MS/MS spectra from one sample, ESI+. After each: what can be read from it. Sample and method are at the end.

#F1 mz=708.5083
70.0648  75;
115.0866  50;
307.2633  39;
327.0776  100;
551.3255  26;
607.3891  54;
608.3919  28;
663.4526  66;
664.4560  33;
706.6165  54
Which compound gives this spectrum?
Neutral losses: C2H7N to 663.4526. By mass alone: 115.0866 C5H11N2O+, 70.0648 C4H8N+. Elutes at 24.1 min.

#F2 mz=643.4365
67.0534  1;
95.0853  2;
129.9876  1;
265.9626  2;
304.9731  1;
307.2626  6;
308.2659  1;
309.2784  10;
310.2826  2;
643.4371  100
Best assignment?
By mass alone: 95.0853 C7H11+. Elutes at 24.8 min.

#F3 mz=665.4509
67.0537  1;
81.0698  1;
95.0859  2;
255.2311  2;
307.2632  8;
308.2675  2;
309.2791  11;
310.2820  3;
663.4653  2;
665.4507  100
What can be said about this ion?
By mass alone: 95.0859 C7H11+, 81.0698 C6H9+, 67.0537 C5H7+. Elutes at 24.8 min.

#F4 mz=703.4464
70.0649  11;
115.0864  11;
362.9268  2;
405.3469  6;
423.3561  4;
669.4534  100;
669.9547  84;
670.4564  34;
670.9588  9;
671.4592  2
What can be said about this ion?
By mass alone: 115.0864 C5H11N2O+, 70.0649 C4H8N+. Elutes at 24.9 min.

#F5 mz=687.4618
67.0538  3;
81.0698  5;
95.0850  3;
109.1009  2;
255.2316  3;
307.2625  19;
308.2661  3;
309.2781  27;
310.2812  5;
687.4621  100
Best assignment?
By mass alone: 109.1009 C8H13+, 95.0850 C7H11+, 81.0698 C6H9+, 67.0538 C5H7+. Tentative formulas, best first: C44H63O6+ 0.25. Elutes at 25.0 min.

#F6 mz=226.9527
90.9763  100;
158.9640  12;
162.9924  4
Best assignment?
Probably not a sample metabolite as such: salt cluster ion, C3HO4F3Na3+. Elutes at 25.1 min.

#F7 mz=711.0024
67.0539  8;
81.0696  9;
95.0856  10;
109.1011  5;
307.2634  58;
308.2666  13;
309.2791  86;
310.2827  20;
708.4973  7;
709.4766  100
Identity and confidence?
By mass alone: 109.1011 C8H13+, 95.0856 C7H11+, 81.0696 C6H9+, 67.0539 C5H7+. Elutes at 25.1 min.

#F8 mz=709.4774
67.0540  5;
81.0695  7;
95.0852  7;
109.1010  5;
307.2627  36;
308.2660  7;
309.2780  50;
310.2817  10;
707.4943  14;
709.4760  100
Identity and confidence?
By mass alone: 109.1010 C8H13+, 95.0852 C7H11+, 81.0695 C6H9+, 67.0540 C5H7+. Elutes at 25.1 min.

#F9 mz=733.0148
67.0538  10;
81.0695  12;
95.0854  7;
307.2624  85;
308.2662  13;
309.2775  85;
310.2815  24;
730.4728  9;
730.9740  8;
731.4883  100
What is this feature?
By mass alone: 95.0854 C7H11+, 81.0695 C6H9+, 67.0538 C5H7+. Elutes at 25.3 min.

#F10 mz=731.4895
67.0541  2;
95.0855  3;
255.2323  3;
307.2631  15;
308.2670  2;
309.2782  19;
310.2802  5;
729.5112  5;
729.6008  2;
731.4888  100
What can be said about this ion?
By mass alone: 95.0855 C7H11+, 67.0541 C5H7+. Tentative formulas, best first: C39H72O10P+ 0.10. Elutes at 25.3 min.

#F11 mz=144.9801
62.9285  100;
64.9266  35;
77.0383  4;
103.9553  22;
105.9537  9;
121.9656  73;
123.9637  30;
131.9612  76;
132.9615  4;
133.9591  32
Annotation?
Likely inorganic or metal-containing ion. Elutes at 25.4 min.

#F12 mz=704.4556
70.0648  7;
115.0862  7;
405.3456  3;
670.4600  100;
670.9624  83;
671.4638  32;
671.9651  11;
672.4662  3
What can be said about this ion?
By mass alone: 115.0862 C5H11N2O+, 70.0648 C4H8N+. Elutes at 26.0 min.

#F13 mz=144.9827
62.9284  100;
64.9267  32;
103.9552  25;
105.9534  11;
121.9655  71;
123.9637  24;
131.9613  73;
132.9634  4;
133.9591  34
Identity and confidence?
Likely inorganic or metal-containing ion. Elutes at 27.1 min.

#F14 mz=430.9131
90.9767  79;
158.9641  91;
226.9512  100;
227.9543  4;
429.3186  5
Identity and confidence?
Likely inorganic or metal-containing ion. Elutes at 27.4 min.

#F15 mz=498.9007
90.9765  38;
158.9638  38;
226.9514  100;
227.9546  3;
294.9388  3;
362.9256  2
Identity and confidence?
Probably not a sample metabolite as such: salt cluster ion, C7H3O10F6Na6+. Elutes at 27.4 min.

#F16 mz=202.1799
62.0600  10 "C2H8NO+";
84.0807  12 "C5H10N+";
85.0643  6 "C5H9O+";
102.0913  67 "C5H12NO+";
115.9797  3;
202.1801  100 "C11H24NO2+ (precursor)"
Which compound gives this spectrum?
[M+H]+ of C11H23NO2; best candidate, uncertain: 4-Hydroxy-1-(2-hydroxyethyl)-2,2,6,6-tetramethylpiperidine, CC1(C)CC(O)CC(C)(C)N1CCO. Elutes at 27.4 min.
Chance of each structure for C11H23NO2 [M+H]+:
- 4-Hydroxy-1-(2-hydroxyethyl)-2,2,6,6-tetramethylpiperidine, CC1(C)CC(O)CC(C)(C)N1CCO 0.67
- 1-(2-hydroxyethyl)-2,2,5,6-tetramethylpiperidin-4-ol, CC1C(O)CC(C)(C)N(CCO)C1C 0.04
- something else 0.29

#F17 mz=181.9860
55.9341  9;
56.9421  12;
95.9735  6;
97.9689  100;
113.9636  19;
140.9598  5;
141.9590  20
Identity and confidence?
Likely inorganic or metal-containing ion. Elutes at 27.9 min.

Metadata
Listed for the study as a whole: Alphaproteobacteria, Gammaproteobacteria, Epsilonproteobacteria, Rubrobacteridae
MS platform: maXis
Sample: method: C18 reversed phase, positive ESI, maXis QToF; material: bacterial cells; extract: acetone extract of biomass
Title: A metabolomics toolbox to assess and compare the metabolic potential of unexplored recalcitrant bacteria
